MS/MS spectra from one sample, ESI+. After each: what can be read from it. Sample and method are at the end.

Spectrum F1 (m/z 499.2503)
90.9750	23
123.0402	100
137.0559	54
158.9623	58
181.0821	76
193.0833	24
195.0994	44
197.0785	30
209.0788	24
223.0951	29
226.9508	34
235.1273	34
237.1081	66
251.1248	49	C12H20NaO4+
255.1181	41
295.1492	33	C14H24NaO5+
497.2654	27
499.2539	25	C23H40NaO10+ precursor
Assignment: Ion formula probably C23H40NaO10+. A better scan would help confirm this. Elutes at 723 s.

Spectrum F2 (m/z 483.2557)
123.0414	54
137.0580	24
163.0730	24	C8H12NaO2+
179.0680	18
181.0811	25
195.0979	25
197.0790	16
209.0759	19
221.1126	18
223.0930	25
237.1091	33
251.1253	19
255.1192	24
279.1554	14	C14H24NaO4+
295.1486	26	C14H24NaO5+ loss of C9H16O4
351.1808	23	C17H28NaO6+ loss of C6H12O3
481.2564	100
483.2538	33	C23H40NaO9+ precursor
Assignment: Ion formula probably C23H40NaO9+. A better scan would help confirm this. Elutes at 641 s.

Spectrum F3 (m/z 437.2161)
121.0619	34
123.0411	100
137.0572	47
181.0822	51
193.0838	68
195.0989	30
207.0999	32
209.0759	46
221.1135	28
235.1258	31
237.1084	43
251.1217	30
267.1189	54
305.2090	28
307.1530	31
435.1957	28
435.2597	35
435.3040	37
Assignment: C21H34NaO8+; most likely C21H34O8 as [M+Na]+. No structure assigned. A better scan would help confirm this. Elutes at 626 s.

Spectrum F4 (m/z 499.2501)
90.9768	35
121.0627	33
123.0420	100
137.0572	41
158.9626	57
181.0827	80
193.0814	43
195.0979	51
197.0770	29
209.0781	32
211.0940	30	C9H16NaO4+
226.9501	33
237.1082	52
253.1381	30
255.1202	29
295.1521	39
497.2718	29
499.2503	28	C23H40NaO10+ precursor
Assignment: Ion formula probably C23H40NaO10+. A better scan would help confirm this. Elutes at 690 s.

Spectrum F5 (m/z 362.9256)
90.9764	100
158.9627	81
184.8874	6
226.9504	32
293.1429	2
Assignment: Reads as inorganic or metal-containing ion. Elutes at 733 s.

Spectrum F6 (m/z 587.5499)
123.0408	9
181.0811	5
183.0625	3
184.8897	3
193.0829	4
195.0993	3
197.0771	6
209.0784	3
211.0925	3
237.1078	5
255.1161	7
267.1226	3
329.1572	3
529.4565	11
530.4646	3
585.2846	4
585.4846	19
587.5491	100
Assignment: Ion formula probably C36H72N2NaO2+. This ion alone may not settle the call. Elutes at 586 s.

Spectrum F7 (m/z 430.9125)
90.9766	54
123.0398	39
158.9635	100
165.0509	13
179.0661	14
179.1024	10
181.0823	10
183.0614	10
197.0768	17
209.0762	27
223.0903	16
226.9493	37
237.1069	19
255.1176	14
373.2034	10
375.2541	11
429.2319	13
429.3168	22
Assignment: Probably not a sample metabolite as such: salt cluster ion, C6H6O12Na7+. A better scan would help confirm this. Elutes at 664 s.

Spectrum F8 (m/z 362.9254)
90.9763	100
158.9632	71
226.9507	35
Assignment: Probably not a sample metabolite as such: salt cluster ion, C5H5O10Na6+. Elutes at 734 s.

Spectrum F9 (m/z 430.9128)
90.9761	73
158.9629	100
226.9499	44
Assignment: Reads as inorganic or metal-containing ion. Elutes at 734 s.

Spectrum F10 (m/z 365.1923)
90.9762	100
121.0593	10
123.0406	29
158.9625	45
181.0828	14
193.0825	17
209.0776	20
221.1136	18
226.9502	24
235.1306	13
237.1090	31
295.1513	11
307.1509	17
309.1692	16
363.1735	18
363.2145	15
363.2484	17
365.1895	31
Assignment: Ion formula probably C18H30NaO6+. This spectrum alone may not be enough to confirm it. Elutes at 621 s.

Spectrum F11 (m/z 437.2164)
123.0419	70
137.0552	34
179.0661	29
181.0819	35
184.8863	48
191.0657	46
193.0835	100
209.0742	44
221.1138	55
223.0931	32
237.1077	59
249.1084	33	C12H18NaO4+ loss of C9H16O4
251.0876	29	C11H16NaO5+ loss of C10H18O3
251.1275	34
267.1192	55
293.1335	39	C14H22NaO5+ loss of C7H12O3
435.2299	96
435.2725	32
Assignment: Ion formula probably C21H34NaO8+. A better scan would help confirm this. Elutes at 615 s.

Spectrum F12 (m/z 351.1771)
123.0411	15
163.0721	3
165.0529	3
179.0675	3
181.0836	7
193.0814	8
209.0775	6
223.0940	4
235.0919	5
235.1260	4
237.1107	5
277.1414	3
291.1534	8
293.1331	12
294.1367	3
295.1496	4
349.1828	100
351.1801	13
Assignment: Ion formula probably C17H28NaO6+. This spectrum alone may not be enough to confirm it. Some main peaks are unassigned, so the spectrum may be mixed. Elutes at 705 s.

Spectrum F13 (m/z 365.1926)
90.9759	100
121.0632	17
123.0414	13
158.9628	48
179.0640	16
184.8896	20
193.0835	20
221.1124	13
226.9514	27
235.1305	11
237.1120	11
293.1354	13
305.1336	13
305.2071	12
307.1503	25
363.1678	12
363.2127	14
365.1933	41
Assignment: Ion formula probably C18H30NaO6+. This spectrum alone may not be enough to confirm it. Some main peaks are unassigned, so the spectrum may be mixed. Elutes at 612 s.

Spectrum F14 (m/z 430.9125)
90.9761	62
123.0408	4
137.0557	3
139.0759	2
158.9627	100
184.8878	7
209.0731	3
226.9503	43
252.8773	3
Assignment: Reads as inorganic or metal-containing ion. Elutes at 731 s.

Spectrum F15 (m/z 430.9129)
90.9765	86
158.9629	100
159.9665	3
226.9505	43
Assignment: Reads as inorganic or metal-containing ion. Elutes at 735 s.

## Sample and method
Species: Mus musculus
Instrument: maXis
Preparation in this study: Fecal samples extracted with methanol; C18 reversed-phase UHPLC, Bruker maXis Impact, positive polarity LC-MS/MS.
Material: feces
Method: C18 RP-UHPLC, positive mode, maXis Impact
Extract: methanol
Dataset: SEED Mouse Fecal
